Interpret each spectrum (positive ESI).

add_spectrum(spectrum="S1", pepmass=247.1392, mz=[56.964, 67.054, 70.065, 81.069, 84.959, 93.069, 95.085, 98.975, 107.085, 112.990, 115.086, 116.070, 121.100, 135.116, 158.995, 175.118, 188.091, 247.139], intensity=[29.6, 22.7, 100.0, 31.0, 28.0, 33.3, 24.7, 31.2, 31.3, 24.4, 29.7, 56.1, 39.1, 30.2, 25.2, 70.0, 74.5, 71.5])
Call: Ion C9H19N4O4+, likely [M+H]+ of C9H18N4O4; structure open. Likely class: Carboxylic acids and derivatives. Eluted at 2.1 min.
Peak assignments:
67.054 = C5H7+
70.065 = C4H8N+
81.069 = C6H9+
93.069 = C7H9+
95.085 = C7H11+
115.086 = C5H11N2O+
116.070 = C5H10NO2+
175.118 = C6H15N4O2+ loss of C3H4O2
188.091 = C8H14NO4+ loss of CH5N3
247.139 = C9H19N4O4+ precursor
Possible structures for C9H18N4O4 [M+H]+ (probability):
CC(O)C(=O)NC(CCCNC(=N)N)C(=O)O (in silico): 17%
not listed: 83%

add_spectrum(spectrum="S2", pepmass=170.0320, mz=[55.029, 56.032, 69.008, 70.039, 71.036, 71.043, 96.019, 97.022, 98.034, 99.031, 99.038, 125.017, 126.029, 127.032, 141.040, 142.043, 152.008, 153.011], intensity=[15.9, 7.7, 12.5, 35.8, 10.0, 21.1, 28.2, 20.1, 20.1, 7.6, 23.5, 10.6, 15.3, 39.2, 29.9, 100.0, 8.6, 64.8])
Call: By mass alone: 98.034 C3H4N3O+, 96.019 C3H2N3O+, 70.039 C2H4N3+, 69.008 C2HN2O+, 55.029 C2H3N2+. Eluted at 2.2 min.

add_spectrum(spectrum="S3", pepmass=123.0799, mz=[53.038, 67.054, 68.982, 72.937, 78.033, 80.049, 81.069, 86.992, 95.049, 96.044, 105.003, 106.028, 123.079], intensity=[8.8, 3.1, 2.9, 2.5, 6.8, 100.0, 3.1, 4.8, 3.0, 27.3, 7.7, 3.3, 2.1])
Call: Ion formula probably C8H11O+. Another ion of the same compound would help confirm this. Much of the strong signal is not assigned to this ion. Eluted at 2.1 min.

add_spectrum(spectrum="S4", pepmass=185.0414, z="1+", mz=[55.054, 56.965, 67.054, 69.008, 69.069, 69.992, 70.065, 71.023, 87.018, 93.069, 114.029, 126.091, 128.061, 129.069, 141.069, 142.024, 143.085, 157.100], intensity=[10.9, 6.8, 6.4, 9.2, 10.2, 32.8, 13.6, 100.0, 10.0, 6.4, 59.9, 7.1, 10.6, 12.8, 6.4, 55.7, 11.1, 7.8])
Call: By mass alone: 69.008 C2HN2O+, 55.054 C4H7+. Eluted at 2.2 min.

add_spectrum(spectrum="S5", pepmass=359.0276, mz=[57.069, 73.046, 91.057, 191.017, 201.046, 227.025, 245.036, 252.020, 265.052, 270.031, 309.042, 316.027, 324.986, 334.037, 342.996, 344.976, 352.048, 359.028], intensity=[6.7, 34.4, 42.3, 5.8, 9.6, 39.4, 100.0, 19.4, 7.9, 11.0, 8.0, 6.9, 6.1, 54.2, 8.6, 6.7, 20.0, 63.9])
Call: By mass alone: 57.069 C4H9+. Eluted at 2.2 min.

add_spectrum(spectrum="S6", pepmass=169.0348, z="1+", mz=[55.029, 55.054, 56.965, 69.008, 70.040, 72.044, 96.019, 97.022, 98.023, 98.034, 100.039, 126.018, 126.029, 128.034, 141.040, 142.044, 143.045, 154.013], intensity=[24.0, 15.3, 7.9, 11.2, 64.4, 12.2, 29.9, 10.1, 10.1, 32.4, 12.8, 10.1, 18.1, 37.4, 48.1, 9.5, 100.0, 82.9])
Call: Ion formula probably C5H5N4O3+. Eluted at 2.2 min.

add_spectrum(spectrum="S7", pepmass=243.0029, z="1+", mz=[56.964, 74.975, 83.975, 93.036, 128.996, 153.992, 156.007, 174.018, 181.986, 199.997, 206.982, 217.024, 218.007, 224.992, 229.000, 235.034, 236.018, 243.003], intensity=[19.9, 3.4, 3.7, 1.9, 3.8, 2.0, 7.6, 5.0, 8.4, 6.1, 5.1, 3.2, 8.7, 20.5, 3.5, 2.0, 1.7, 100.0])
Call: Likely calcium adduct ion: CaC5H7N4O5+. Eluted at 2.2 min.

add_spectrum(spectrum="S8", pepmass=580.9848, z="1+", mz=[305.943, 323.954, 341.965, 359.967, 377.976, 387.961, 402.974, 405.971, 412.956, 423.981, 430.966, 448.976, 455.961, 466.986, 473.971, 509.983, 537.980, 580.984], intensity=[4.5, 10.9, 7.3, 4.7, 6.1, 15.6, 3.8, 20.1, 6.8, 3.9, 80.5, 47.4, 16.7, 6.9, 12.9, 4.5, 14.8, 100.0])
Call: Reads as inorganic or metal-containing ion. Eluted at 2.2 min.

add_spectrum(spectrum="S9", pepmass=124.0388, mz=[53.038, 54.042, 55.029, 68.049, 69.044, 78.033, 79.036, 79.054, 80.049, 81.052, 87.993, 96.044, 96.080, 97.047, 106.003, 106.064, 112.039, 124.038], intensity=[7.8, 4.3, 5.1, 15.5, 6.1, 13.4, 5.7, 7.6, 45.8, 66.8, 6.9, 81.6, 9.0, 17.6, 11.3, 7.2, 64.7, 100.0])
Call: Ion C6H6NO2+, likely [M+H]+ of C6H5NO2; structure open. Eluted at 2.1 min.
Peak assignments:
53.038 = C4H5+ loss of C2HNO2
68.049 = C4H6N+ loss of C2O2
78.033 = C5H4N+ loss of CH2O2
80.049 = C5H6N+ loss of CO2
96.044 = C5H6NO+ loss of CO
124.038 = C6H6NO2+ precursor

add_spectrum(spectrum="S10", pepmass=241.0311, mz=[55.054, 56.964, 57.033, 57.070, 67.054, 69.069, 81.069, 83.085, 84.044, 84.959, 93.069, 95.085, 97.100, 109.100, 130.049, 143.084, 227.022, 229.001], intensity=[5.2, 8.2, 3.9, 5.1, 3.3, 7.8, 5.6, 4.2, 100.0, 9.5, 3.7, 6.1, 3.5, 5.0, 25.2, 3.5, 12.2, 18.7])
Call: By mass alone: 57.070 C4H9+, 55.054 C4H7+. Eluted at 2.1 min.

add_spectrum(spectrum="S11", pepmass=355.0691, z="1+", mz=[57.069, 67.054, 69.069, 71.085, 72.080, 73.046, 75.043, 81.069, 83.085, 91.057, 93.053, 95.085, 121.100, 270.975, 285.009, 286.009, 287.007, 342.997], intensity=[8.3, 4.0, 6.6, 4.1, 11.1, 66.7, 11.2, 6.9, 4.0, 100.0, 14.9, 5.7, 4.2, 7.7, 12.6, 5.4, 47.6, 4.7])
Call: Losses from the precursor: C5H8 to 287.007. By mass alone: 95.085 C7H11+, 93.053 C3H9O3+, 81.069 C6H9+, 75.043 C3H7O2+, 72.080 C4H10N+, 69.069 C5H9+, 57.069 C4H9+. Eluted at 2.2 min.

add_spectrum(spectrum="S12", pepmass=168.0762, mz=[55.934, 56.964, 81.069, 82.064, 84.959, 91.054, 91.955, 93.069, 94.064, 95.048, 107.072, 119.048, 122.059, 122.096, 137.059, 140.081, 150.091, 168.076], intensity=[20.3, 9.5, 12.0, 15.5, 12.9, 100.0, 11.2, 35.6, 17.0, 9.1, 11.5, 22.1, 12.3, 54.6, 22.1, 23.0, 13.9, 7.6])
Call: Ion formula probably C7H10N3O2+. A better scan would help confirm this. Eluted at 2.1 min.

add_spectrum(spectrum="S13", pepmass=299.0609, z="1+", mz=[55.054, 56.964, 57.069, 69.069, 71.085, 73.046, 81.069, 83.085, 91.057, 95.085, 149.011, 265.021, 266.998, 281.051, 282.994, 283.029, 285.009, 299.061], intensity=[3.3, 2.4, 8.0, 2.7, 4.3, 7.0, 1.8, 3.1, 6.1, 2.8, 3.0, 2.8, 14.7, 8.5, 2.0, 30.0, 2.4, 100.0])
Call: By mass alone: 95.085 C7H11+, 83.085 C6H11+, 81.069 C6H9+, 71.085 C5H11+, 69.069 C5H9+, 57.069 C4H9+, 55.054 C4H7+. Eluted at 2.1 min.

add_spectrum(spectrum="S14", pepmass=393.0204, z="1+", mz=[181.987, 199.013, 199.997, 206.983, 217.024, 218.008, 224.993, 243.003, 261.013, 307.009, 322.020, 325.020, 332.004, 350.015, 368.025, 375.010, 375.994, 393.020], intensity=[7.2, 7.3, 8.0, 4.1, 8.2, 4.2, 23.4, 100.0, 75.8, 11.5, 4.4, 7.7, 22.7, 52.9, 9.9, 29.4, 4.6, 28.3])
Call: Reads as metal adduct ion. Eluted at 2.2 min.

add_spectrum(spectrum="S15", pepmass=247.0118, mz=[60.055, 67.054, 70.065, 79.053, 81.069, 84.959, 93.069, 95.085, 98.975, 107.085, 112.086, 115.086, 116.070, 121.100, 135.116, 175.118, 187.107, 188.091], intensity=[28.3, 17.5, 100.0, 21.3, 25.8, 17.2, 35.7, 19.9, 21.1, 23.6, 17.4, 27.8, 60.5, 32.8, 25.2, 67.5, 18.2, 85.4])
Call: Losses from the precursor: C6H10O5 to 84.959. By mass alone: 67.054 C5H7+. Eluted at 2.2 min.

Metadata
Species: Homo sapiens
Instrument: Orbitrap Fusion Lumos
Method: C18 HSS T3, positive mode
Extract: cold ethanol protein precipitation
Material: plasma (NIST SRM 1950)
Project: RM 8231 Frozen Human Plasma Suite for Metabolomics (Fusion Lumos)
